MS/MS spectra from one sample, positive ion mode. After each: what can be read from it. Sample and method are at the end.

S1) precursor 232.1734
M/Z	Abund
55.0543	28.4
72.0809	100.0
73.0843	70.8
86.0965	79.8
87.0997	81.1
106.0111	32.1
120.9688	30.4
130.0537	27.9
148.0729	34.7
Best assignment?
Ion formula C11H23N2O3+; adduct and structure open. What was isolated is the M+1 isotope of that ion. Observed at 19.4 min. CE 50.

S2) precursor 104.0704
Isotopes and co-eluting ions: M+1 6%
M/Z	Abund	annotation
40.9151	4.1
56.0494	100.0	C3H6N+ (CH4O2 lost)
58.0651	11.8	C3H8N+ (CH2O2 lost)
61.0106	59.7
61.9164	4.7
74.0600	6.4	C3H8NO+ (CH2O lost)
86.0600	8.4	C4H8NO+ (H2O lost)
87.0440	9.6	C4H7O2+ (NH3 lost)
104.0707	10.6	C4H10NO2+ precursor
Identity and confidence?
Likely formula C4H9NO2 ([M+H]+, ion C4H10NO2+). Confidence 0.86. Observed at 19.4 min. CE 50.
Structure candidates for C4H9NO2 [M+H]+, most likely first: 11% (3-aminooxetan-3-yl)methanol, NC1(CO)COC1 | 89% other

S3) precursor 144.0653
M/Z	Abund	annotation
40.9703	11.7
70.0651	30.3	C4H8N+ (C2H2O3 lost)
72.0804	14.4	C4H10N+ (C2O3 lost)
98.0598	68.4	C5H8NO+ (CH2O2 lost)
98.0964	100.0
144.0666	13.9	C6H10NO3+ precursor
What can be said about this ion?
Ion formula C6H10NO3+; adduct and structure open. Class: Carboxylic acids and derivatives. Confidence 0.98. The spectrum may be mixed. Observed at 19.4 min. CE 50.
Structure candidates, most likely first: 30% Aminoadipate, NC(CCCC(=O)O)C(=O)O as [M+H-H2O]+ | 3% 5-methyl-4-oxopyrrolidine-2-carboxylic acid, CC1NC(C(=O)O)CC1=O as [M+H]+ | 67% other

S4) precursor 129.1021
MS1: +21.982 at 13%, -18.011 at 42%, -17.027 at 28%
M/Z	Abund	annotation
43.9962	10.6
52.9484	8.9
54.9008	9.6
84.0443	25.4	C4H6NO+ (C2H7N lost)
84.0808	100.0	C5H10N+ (CH3NO lost)
Identity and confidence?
Likely formula C6H12N2O ([M+H]+, ion C6H13N2O+). Confidence 0.88. Observed at 19.4 min. CE 50.
Structure candidates for C6H12N2O [M+H]+, most likely first: 18% NC1CCCCNC1=O | 82% other

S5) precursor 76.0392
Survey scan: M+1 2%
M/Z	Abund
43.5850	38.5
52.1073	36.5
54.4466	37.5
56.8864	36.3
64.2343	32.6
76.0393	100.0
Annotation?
Tentative composition C2H6NO2+. A better scan would help confirm this. Much of the strong signal is not assigned to this ion. Observed at 19.4 min. CE 50.

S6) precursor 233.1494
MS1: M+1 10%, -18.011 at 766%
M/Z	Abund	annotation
62.1596	18.0
66.2309	20.8
74.0600	100.0	C3H8NO+ (C7H13NO3 lost)
81.9281	18.6
86.0965	63.2	C5H12N+ (C5H9NO4 lost)
95.3799	18.9
107.5179	18.1
228.4106	64.8
What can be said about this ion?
Likely formula C10H20N2O4 ([M+H]+, ion C10H21N2O4+). Class: Carboxylic acids and derivatives. Confidence 0.72. Observed at 19.4 min. CE 50.
Structure candidates for C10H20N2O4 [M+H]+, most likely first: 6% Thr-Ile, CCC(C)C(NC(=O)C(N)C(C)O)C(=O)O | 3% Threonylleucine, CC(C)CC(NC(=O)C(N)C(C)O)C(=O)O | 3% 2-[(3-amino-2-hydroxybutanoyl)amino]-4-methylpentanoic acid, CC(C)CC(NC(=O)C(O)C(C)N)C(=O)O | 88% other

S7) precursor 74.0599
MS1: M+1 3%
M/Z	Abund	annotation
46.0652	6.7	C2H8N+ (CO lost)
56.0494	78.1	C3H6N+ (H2O lost)
57.0334	45.1	C3H5O+ (NH3 lost)
57.0699	6.7
61.7500	4.5
69.1041	3.9
74.0600	100.0	C3H8NO+ precursor
Identity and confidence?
Likely formula C3H7NO ([M+H]+, ion C3H8NO+). Confidence 0.89. Observed at 19.4 min. CE 50.
Structure candidates for C3H7NO [M+H]+, most likely first: 39% Aminoacetone, CC(=O)CN | 9% Propanamide, CCC(N)=O | 3% 2-aminoprop-2-en-1-ol, C=C(N)CO | 49% other

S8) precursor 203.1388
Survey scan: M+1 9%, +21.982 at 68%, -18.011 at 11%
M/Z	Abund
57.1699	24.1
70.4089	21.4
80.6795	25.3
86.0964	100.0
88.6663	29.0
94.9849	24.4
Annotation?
Ion formula C9H19N2O3+; adduct and structure open. A better scan would help confirm this. Much of the strong signal is not assigned to this ion. Observed at 19.4 min. CE 50.

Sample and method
Organism: Escherichia coli
Acquired on: Thermo Orbitrap Exploris 240
Time: 0 h
Material: culture supernatant
Strain: clinical isolate
Dose: 4x MIC
Study: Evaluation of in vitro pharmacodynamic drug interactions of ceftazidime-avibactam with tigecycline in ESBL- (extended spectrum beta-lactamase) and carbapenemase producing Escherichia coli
